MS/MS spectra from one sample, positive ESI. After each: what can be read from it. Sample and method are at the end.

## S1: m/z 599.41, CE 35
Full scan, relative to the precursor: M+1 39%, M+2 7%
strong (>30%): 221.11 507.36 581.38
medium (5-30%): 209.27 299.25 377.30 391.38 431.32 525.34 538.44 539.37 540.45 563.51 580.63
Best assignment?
Ion formula probably C40H55O4+. This spectrum alone may not be enough to confirm it. RT 53.1 min.

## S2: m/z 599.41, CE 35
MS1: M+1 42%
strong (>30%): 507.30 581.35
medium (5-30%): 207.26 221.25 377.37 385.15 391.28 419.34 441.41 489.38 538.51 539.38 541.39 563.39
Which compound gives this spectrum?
Ion formula probably C40H55O4+. This spectrum alone may not be enough to confirm it. RT 53.3 min.

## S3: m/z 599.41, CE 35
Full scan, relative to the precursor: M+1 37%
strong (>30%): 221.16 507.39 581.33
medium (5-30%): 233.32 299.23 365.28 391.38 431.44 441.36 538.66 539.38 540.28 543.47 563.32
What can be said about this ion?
Ion formula probably C40H55O4+. This spectrum alone may not be enough to confirm it. RT 53.4 min.

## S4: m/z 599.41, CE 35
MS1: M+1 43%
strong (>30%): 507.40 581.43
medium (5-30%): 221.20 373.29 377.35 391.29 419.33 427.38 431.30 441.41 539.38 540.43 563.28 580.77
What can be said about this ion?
Ion formula probably C40H55O4+. This spectrum alone may not be enough to confirm it. Estimated probability 0.70. RT 53.5 min.

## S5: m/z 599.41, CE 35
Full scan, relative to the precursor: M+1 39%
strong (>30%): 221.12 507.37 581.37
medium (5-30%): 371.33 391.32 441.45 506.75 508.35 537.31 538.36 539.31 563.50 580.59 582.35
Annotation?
Ion formula probably C40H55O4+. This spectrum alone may not be enough to confirm it. RT 53.6 min.

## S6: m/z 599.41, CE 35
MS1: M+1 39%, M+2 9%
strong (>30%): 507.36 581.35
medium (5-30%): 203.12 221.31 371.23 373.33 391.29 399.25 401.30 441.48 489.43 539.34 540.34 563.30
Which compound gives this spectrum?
Ion formula probably C40H55O4+. This spectrum alone may not be enough to confirm it. RT 53.7 min.

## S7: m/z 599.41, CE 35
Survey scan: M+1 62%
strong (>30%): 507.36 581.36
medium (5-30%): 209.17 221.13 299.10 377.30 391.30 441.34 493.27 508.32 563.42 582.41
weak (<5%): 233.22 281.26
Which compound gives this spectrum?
Ion formula probably C40H55O4+. This spectrum alone may not be enough to confirm it. Estimated probability 0.64. RT 53.9 min.

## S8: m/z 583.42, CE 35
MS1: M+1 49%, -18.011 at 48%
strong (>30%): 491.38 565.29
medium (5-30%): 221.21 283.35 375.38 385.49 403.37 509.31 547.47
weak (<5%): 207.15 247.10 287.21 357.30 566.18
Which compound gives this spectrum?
Ion formula probably C31H60NaO8+. This spectrum alone may not be enough to confirm it. RT 53.9 min.

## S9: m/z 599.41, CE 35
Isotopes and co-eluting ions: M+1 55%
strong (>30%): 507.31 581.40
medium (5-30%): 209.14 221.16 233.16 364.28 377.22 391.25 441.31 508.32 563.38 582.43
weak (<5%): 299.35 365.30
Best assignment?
Ion formula probably C40H55O4+. This spectrum alone may not be enough to confirm it. RT 53.9 min.

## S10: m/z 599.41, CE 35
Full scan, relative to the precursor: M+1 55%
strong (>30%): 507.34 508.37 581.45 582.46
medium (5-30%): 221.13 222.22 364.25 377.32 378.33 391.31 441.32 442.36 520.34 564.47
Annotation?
Ion formula probably C40H55O4+. This spectrum alone may not be enough to confirm it. RT 53.9 min.

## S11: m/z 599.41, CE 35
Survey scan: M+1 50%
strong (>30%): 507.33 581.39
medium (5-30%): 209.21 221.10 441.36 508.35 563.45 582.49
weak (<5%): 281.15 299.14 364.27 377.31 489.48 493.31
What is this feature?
Ion formula probably C40H55O4+. This spectrum alone may not be enough to confirm it. RT 54.0 min.

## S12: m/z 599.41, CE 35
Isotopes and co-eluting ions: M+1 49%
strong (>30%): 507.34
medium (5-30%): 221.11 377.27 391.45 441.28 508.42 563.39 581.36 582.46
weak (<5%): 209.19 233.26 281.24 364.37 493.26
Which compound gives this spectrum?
Ion formula probably C40H55O4+. This spectrum alone may not be enough to confirm it. RT 54.0 min.

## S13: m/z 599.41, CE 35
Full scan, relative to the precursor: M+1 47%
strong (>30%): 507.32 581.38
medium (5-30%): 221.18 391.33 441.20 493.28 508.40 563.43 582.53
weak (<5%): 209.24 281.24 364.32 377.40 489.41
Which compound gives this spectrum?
Ion formula probably C40H55O4+. This spectrum alone may not be enough to confirm it. RT 54.0 min.

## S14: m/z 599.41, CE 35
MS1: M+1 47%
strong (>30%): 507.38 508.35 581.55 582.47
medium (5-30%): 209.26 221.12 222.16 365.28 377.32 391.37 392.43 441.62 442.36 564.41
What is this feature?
Ion formula probably C40H55O4+. This spectrum alone may not be enough to confirm it. Estimated probability 0.59. RT 54.0 min.

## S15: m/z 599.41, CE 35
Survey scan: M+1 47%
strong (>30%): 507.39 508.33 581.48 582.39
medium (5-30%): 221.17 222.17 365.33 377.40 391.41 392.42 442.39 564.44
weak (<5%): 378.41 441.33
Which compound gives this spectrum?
Ion formula probably C40H55O4+. This spectrum alone may not be enough to confirm it. RT 54.1 min.

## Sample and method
Listed for the study as a whole: Physcomitrium patens, blank sample
Acquired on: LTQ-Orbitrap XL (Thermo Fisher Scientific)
This injection: organism: Physcomitrium patens; tissue: gametophore; strain: Gransden; treatment: 15N treatment
Project: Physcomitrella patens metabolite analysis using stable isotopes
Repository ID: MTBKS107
